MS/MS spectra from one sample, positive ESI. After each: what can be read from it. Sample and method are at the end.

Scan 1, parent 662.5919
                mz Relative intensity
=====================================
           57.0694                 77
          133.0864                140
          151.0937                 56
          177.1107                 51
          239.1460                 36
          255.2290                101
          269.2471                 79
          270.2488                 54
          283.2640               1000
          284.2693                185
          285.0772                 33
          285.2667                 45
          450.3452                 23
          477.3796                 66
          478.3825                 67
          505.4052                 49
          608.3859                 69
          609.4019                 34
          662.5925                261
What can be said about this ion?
By mass alone: 133.0864 C6H13O3+, 57.0694 C4H9+. Ranked ion formulas (unconfirmed): C38H80NO7+, score 0.45. Retention 12.9 min.

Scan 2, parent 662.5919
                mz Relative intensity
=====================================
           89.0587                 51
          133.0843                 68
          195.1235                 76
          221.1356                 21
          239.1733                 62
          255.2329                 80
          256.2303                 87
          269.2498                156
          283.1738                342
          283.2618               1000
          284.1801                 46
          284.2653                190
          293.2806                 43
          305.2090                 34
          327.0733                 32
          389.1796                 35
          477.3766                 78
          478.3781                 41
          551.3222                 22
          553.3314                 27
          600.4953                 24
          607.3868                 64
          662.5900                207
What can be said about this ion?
Ranked ion formulas (unconfirmed): C38H80NO7+, score 0.37. Retention 12.9 min.

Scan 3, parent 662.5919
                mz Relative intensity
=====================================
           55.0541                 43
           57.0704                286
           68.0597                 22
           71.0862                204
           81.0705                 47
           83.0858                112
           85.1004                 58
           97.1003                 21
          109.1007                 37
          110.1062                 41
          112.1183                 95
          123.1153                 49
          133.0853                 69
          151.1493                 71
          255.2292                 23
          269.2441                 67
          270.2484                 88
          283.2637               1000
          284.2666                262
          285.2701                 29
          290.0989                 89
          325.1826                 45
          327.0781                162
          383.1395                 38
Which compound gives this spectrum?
By mass alone: 85.1004 C6H13+, 83.0858 C6H11+, 71.0862 C5H11+, 57.0704 C4H9+. Ranked ion formulas (unconfirmed): C38H80NO7+, score 0.47. Retention 13.0 min.

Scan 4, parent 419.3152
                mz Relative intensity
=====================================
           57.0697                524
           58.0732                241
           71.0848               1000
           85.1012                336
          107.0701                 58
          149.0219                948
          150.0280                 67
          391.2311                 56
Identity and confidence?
By mass alone: 107.0701 C4H11O3+, 85.1012 C6H13+, 71.0848 C5H11+, 57.0697 C4H9+. Retention 13.0 min.

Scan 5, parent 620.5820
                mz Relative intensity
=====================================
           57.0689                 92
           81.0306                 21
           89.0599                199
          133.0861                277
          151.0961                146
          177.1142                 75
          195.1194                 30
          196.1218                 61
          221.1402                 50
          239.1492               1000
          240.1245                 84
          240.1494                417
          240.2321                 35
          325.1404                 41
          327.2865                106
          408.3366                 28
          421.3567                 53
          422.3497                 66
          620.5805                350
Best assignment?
By mass alone: 133.0861 C6H13O3+, 89.0599 C4H9O2+. Commonly read as 133.0861 (polyethylene glycol unit), 89.0599 (polyethylene glycol unit), though other structures fit. Retention 12.9 min.

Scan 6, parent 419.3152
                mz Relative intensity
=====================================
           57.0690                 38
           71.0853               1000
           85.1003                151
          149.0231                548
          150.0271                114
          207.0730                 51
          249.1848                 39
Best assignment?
Ranked ion formulas (unconfirmed): C26H43O4+, score 0.89. Assuming C26H43O4+: fragments: 149.0231 C8H5O3+, 85.1003 C6H13+, 71.0853 C5H11+. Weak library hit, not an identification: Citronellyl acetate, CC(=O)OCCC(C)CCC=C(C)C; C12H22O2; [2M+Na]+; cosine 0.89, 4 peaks. Retention 12.9 min.

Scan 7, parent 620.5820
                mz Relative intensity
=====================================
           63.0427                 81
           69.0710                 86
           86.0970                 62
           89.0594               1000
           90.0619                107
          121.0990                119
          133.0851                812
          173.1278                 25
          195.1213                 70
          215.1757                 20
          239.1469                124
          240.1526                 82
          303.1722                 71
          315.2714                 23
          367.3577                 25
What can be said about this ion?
By mass alone: 89.0594 C4H9O2+, 86.0970 C5H12N+. Commonly read as 89.0594 (polyethylene glycol unit), though other structures fit. Retention 12.9 min.

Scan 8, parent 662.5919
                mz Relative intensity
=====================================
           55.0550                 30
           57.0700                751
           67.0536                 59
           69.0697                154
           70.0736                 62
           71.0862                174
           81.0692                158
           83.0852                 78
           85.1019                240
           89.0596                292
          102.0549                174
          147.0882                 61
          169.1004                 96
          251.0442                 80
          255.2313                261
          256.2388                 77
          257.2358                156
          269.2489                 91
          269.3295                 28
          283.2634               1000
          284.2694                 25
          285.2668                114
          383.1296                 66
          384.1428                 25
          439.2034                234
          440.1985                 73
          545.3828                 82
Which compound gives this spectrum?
Ranked ion formulas (unconfirmed): C38H80NO7+, score 0.51. Assuming C38H80NO7+: assigned ions: 283.2634 C18H35O2+, 57.0700 C4H9+. Retention 12.9 min.

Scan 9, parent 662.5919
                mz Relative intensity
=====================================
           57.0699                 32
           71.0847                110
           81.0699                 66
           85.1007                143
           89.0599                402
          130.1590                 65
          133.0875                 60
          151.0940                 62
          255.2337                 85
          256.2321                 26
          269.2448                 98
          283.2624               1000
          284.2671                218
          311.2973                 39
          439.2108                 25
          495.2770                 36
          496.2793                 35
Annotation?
Ranked ion formulas (unconfirmed): C38H80NO7+, score 0.59. Assuming C38H80NO7+: main product ions: 283.2624 C18H35O2+, 85.1007 C6H13+, 81.0699 C6H9+, 71.0847 C5H11+. Retention 12.9 min.

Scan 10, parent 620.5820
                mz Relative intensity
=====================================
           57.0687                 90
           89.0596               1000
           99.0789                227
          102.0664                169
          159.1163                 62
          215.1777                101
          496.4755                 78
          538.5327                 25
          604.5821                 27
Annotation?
By mass alone: 159.1163 C12H15+, 89.0596 C4H9O2+. Commonly read as 89.0596 (polyethylene glycol unit), though other structures fit. Retention 12.9 min.

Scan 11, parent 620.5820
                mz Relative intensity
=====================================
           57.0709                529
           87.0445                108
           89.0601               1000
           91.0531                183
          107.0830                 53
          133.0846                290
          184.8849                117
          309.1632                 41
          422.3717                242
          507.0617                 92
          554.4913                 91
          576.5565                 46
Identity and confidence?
By mass alone: 89.0601 C4H9O2+, 87.0445 C4H7O2+. Commonly read as 89.0601 (polyethylene glycol unit), though other structures fit. Retention 12.9 min.

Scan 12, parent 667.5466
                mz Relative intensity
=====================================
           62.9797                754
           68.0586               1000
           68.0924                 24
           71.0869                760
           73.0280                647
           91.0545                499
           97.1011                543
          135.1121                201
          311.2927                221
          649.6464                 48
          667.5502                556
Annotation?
By mass alone: 135.1121 C5H15N2O2+, 97.1011 C7H13+, 91.0545 C7H7+, 73.0280 C3H5O2+. Commonly read as 91.0545 (benzyl or tropylium), though other structures fit. Retention 12.9 min.

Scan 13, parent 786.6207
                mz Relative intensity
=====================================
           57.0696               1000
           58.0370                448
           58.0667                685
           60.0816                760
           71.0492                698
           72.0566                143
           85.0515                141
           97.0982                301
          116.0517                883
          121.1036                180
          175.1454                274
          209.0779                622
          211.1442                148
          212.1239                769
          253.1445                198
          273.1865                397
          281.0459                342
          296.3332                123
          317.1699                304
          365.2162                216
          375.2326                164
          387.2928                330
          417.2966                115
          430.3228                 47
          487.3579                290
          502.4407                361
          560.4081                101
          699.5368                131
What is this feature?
By mass alone: 71.0492 C4H7O+, 60.0816 C3H10N+, 57.0696 C4H9+. Retention 12.9 min.

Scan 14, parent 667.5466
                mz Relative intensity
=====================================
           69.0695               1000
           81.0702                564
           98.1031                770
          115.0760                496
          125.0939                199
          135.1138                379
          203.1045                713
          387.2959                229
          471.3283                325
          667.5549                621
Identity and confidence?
By mass alone: 115.0760 C6H11O2+, 81.0702 C6H9+, 69.0695 C5H9+. Retention 12.9 min.

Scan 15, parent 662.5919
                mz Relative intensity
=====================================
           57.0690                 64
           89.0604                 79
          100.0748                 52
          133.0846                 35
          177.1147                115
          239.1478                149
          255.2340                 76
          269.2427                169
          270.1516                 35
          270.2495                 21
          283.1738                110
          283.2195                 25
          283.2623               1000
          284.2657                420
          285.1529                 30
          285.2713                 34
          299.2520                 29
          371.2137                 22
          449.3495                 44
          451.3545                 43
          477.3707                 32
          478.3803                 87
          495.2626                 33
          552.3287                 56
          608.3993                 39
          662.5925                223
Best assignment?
By mass alone: 89.0604 C4H9O2+, 57.0690 C4H9+. Retention 12.9 min.

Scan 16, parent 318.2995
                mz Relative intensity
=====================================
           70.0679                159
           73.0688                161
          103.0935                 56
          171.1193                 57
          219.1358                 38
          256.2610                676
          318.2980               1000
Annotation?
Ion formula probably C18H40NO3+. Retention 12.9 min.

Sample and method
Organism or sample type: Tunicata
Acquired on: 6545 Q-TOF LC/MS
Preparation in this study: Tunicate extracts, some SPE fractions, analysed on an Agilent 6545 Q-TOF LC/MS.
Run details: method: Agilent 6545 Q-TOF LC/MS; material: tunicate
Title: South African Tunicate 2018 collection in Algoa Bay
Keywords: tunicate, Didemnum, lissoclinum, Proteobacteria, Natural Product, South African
